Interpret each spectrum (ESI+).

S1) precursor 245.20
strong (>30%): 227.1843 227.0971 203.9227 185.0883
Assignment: Likely inorganic or metal-containing ion. A better scan would help confirm this. (p = 0.78). It comes off at 580 s.

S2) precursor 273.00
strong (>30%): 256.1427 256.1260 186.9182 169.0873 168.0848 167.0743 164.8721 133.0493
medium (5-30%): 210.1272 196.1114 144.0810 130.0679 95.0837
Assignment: Likely inorganic or metal-containing ion. A better scan would help confirm this. (p = 0.78). It comes off at 580 s.

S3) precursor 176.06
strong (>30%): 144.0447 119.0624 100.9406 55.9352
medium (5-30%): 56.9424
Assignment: Likely inorganic or metal-containing ion. A better scan would help confirm this. (p = 0.78). It comes off at 580 s.

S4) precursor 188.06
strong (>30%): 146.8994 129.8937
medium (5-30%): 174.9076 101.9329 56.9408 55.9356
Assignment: Likely inorganic or metal-containing ion. (p = 0.80). It comes off at 581 s.

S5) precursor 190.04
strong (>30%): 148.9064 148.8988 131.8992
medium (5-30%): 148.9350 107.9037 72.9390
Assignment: Likely inorganic or metal-containing ion. (p = 0.80). It comes off at 581 s.

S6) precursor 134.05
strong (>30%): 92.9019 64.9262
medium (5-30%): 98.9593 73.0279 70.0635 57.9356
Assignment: Likely inorganic or metal-containing ion. A better scan would help confirm this. (p = 0.78). It comes off at 581 s.

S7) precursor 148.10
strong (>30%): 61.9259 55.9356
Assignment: Likely inorganic or metal-containing ion. A better scan would help confirm this. (p = 0.78). It comes off at 581 s.

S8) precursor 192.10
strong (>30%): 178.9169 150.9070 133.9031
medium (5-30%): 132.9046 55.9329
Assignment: Likely inorganic or metal-containing ion. A better scan would help confirm this. (p = 0.78). It comes off at 581 s.

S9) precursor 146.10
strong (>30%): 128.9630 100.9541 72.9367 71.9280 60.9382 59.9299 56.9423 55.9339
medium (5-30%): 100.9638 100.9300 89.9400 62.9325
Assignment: Likely inorganic or metal-containing ion. (p = 0.80). It comes off at 581 s.

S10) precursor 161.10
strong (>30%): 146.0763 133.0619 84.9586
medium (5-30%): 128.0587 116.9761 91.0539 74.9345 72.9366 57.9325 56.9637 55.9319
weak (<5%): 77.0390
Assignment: Likely inorganic or metal-containing ion. A better scan would help confirm this. (p = 0.78). It comes off at 581 s.

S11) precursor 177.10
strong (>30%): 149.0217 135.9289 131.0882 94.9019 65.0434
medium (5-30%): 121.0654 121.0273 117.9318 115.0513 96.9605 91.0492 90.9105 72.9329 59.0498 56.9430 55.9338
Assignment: Likely inorganic or metal-containing ion. A better scan would help confirm this. (p = 0.78). It comes off at 582 s.

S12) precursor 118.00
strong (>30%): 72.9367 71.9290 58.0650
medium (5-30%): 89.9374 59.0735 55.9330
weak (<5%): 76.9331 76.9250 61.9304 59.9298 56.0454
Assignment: Likely inorganic or metal-containing ion. (p = 0.80). It comes off at 582 s.

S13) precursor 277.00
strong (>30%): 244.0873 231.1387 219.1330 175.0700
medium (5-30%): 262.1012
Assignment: Likely inorganic or metal-containing ion. A better scan would help confirm this. (p = 0.78). It comes off at 582 s.

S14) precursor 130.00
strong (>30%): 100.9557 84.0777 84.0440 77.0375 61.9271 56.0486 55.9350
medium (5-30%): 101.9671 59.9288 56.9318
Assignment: Likely inorganic or metal-containing ion. (p = 0.80). It comes off at 582 s.

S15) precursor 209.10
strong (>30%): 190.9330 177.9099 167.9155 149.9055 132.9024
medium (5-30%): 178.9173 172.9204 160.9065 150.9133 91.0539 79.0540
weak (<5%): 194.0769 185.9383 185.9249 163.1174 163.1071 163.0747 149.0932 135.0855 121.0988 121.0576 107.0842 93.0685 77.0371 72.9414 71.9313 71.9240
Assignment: Likely inorganic or metal-containing ion. (p = 0.80). It comes off at 582 s.

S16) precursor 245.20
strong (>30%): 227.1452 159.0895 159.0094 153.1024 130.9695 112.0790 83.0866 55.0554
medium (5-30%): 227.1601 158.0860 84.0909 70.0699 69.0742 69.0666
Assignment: Likely inorganic or metal-containing ion. A better scan would help confirm this. (p = 0.78). It comes off at 582 s.

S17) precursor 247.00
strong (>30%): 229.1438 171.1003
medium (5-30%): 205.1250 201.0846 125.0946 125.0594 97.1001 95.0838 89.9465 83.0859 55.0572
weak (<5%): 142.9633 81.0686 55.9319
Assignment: No formula scored well. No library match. It comes off at 582 s.

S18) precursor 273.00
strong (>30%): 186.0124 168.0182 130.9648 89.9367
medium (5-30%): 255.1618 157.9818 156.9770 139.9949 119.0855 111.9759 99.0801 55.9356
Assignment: Likely inorganic or metal-containing ion. A better scan would help confirm this. (p = 0.78). It comes off at 583 s.

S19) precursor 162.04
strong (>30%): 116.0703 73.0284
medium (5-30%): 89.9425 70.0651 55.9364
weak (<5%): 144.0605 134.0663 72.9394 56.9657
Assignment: Small ions: 73.0284 C3H5O2+. No formula scored well. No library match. It comes off at 583 s.

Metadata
Organism: Mus musculus
Acquired on: ABI Sciex 5600 TripleTOF
Run details: treatment: none (chow diet); genotype: Ahr heterozygous (Ahr+/-); material: serum; chromatography: Reversed phase; ACQUITY UPLC BEH C18 (100 x 2.1mm,1.7um)
Title: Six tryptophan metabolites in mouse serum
